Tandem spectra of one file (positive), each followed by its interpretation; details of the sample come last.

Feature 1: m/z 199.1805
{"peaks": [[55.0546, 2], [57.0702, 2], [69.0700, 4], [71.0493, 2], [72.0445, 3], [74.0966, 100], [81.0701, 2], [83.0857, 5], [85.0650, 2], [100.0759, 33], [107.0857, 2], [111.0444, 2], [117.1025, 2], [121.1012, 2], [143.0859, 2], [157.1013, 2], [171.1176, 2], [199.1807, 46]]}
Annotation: Tentatively 3-cyclohexyl-1,1-diethylurea, CCN(CC)C(=O)NC1CCCCC1 or a related isomer (C11H22N2O, [M+H]+). Likely class: Organic carbonic acids and derivatives. Elutes at 2.0 min.
Assigned peaks: m/z 74.0966 C4H12N+; m/z 83.0857 C6H11+; m/z 100.0759 C5H10NO+ loss of C6H13N; m/z 199.1807 C11H23N2O+ (precursor)
Chance of each structure for C11H22N2O [M+H]+: 3-cyclohexyl-1,1-diethylurea, CCN(CC)C(=O)NC1CCCCC1: 28%; none of these: 72%

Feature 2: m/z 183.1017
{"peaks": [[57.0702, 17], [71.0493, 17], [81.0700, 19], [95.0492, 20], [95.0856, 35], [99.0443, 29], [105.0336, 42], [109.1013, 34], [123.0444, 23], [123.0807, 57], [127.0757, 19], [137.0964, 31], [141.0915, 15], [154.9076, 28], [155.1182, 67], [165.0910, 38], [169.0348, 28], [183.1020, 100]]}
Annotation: Ion C10H15O3+, likely [M+H]+ of C10H14O3; structure open. Elutes at 2.1 min.
Assigned peaks: m/z 57.0702 C4H9+; m/z 71.0493 C4H7O+; m/z 81.0700 C6H9+; m/z 95.0492 C6H7O+ loss of C4H8O2; m/z 95.0856 C7H11+ loss of C3H4O3; m/z 99.0443 C5H7O2+ loss of C5H8O; m/z 105.0336 C7H5O+ loss of C3H10O2; m/z 109.1013 C8H13+ loss of C2H2O3; m/z 123.0444 C7H7O2+ loss of C3H8O; m/z 123.0807 C8H11O+ loss of C2H4O2; m/z 127.0757 C7H11O2+ loss of C3H4O; m/z 137.0964 C9H13O+ loss of CH2O2; m/z 141.0915 C8H13O2+ loss of C2H2O; m/z 165.0910 C10H13O2+ loss of H2O; m/z 183.1020 C10H15O3+ (precursor)

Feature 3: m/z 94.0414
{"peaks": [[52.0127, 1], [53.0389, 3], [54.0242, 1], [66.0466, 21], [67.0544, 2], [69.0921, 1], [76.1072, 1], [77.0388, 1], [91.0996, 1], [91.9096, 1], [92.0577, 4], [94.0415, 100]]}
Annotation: Losses from the precursor: CO to 66.0466. Low-mass fragments fit 77.0388 C6H5+, 53.0389 C4H5+. Elutes at 2.1 min.

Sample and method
Acquired on: Q Exactive HF
Preparation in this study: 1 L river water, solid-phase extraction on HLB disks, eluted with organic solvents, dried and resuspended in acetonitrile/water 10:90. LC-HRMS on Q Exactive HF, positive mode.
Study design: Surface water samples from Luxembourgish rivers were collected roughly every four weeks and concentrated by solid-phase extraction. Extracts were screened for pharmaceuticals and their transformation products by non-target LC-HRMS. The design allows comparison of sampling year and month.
Material: river surface water
Setting: river, Luxembourg monitoring
Extract: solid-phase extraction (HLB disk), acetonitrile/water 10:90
Method: LC-HRMS Q Exactive HF, positive mode
Study: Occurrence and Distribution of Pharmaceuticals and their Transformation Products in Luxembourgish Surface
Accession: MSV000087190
